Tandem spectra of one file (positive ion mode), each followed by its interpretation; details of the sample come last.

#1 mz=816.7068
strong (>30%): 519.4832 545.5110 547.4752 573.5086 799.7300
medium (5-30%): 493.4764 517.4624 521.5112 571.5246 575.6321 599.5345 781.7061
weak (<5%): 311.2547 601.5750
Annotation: Best ion formula, uncertain: C51H94NO6+. Elutes at 1566 s.

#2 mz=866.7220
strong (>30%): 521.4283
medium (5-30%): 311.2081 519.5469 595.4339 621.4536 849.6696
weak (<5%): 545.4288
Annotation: Best ion formula, uncertain: C55H96NO6+. A better scan would help confirm this. Much of the strong signal is not assigned to this ion. Elutes at 1568 s.

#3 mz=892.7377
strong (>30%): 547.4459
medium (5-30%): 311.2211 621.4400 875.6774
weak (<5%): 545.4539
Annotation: Ion formula C57H98NO6+; adduct and structure open. A better scan would help confirm this. Elutes at 1570 s.

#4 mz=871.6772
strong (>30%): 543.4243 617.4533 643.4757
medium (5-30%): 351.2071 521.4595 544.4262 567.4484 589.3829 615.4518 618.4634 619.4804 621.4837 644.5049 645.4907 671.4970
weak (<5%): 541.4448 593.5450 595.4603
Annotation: Ion formula C55H92NaO6+; adduct and structure open. A better scan would help confirm this. Elutes at 1571 s.

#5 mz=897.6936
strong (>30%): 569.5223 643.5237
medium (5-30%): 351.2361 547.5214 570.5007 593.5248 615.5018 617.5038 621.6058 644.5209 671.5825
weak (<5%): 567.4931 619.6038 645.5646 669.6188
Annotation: Ion formula C57H94NaO6+; adduct and structure open. A better scan would help confirm this. Elutes at 1573 s.

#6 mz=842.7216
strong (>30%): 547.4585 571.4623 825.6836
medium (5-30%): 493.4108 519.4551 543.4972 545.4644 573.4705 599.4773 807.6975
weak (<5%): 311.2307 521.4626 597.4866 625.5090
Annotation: Ion formula C53H96NO6+; adduct and structure open. Elutes at 1573 s.

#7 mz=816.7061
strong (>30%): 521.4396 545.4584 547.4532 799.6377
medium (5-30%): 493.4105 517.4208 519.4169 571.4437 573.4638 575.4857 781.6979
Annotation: Ion formula C51H94NO6+; adduct and structure open. Much of the strong signal is not assigned to this ion. Elutes at 1576 s.

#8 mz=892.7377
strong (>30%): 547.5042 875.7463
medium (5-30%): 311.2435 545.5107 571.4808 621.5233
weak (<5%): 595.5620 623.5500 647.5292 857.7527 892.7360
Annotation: Ion formula C57H98NO6+; adduct and structure open. A better scan would help confirm this. Elutes at 1579 s.

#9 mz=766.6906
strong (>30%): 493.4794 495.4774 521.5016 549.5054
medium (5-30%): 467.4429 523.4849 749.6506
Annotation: Best ion formula, uncertain: C47H92NO6+. A better scan would help confirm this. Elutes at 1587 s.

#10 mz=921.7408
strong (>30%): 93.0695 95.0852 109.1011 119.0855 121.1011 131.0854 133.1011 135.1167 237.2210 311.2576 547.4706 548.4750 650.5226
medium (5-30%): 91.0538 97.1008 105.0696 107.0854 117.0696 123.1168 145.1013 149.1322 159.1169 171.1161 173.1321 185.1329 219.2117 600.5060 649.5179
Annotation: Small ions: 173.1321 C13H17+, 159.1169 C12H15+, 149.1322 C11H17+, 145.1013 C11H13+, 135.1167 C10H15+, 133.1011 C10H13+, 131.0854 C10H11+, 123.1168 C9H15+, 121.1011 C9H13+, 119.0855 C9H11+, 117.0696 C9H9+, 109.1011 C8H13+, 107.0854 C8H11+, 105.0696 C8H9+, 97.1008 C7H13+, 95.0852 C7H11+, 93.0695 C7H9+, 91.0538 C7H7+. Possible markers: 91.0538 (benzyl or tropylium). Elutes at 1593 s.

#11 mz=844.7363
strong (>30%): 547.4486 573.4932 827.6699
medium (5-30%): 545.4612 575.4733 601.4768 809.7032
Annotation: Ion formula C53H98NO6+; adduct and structure open. Much of the strong signal is not assigned to this ion. Elutes at 1594 s.

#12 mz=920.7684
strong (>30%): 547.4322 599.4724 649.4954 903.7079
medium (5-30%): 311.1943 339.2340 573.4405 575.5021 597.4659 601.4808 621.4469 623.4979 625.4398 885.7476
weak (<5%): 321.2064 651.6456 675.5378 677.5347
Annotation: Best ion formula, uncertain: C59H102NO6+. Elutes at 1597 s.

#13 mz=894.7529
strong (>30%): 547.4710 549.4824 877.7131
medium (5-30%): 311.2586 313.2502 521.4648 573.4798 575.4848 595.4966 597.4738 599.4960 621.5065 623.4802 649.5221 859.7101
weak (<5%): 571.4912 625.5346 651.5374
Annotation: Ion C57H100NO6+, likely [M+NH4]+ of C57H96O6; structure open. Elutes at 1599 s.

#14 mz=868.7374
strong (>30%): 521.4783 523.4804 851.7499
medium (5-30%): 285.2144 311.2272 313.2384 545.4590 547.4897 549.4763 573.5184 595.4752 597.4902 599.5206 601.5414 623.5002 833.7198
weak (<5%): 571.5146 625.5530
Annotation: Ion formula C55H98NO6+; adduct and structure open. Elutes at 1599 s.

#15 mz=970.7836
strong (>30%): 623.5405 [C42H71O3+] 625.5447 [C41H71NO3+•] 649.5477 953.8024
medium (5-30%): 339.2857 627.5173 671.5396 [C46H71O3+]
weak (<5%): 269.2305 311.2394 597.4824 647.5491 651.6111 935.8833
Annotation: Ion formula C63H104NO6+; adduct and structure open. Likely class: Glycerolipids. A better scan would help confirm this. Estimated probability 0.96. Elutes at 1600 s.

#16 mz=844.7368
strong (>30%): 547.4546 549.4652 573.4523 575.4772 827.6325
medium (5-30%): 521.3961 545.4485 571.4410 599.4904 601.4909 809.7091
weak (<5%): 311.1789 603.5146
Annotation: Best ion formula, uncertain: C53H98NO6+. Elutes at 1604 s.

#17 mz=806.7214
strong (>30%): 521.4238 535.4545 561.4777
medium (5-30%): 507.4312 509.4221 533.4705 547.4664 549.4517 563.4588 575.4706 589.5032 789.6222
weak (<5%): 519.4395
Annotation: Ion formula C50H96NO6+; adduct and structure open. Elutes at 1605 s.

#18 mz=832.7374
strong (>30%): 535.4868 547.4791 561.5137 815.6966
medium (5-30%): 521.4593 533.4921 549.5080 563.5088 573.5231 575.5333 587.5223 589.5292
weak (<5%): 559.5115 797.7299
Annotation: Ion formula C52H98NO6+; adduct and structure open. Elutes at 1609 s.

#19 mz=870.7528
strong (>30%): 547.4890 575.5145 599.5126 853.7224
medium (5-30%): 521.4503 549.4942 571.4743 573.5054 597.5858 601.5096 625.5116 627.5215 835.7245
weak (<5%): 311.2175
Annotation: Ion formula C55H100NO6+; adduct and structure open. Elutes at 1611 s.

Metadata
Species: Homo sapiens
Acquired on: LTQ Orbitrap Velos
Run details: material: cultured cells (lipid extract); treatment: mock infection; method: positive ion mode lipidomics, LC-MS/MS; time: 24 h post infection; strain: Huh7 cell line
Dataset: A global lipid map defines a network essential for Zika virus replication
Keywords: lipidomics, Zika virus
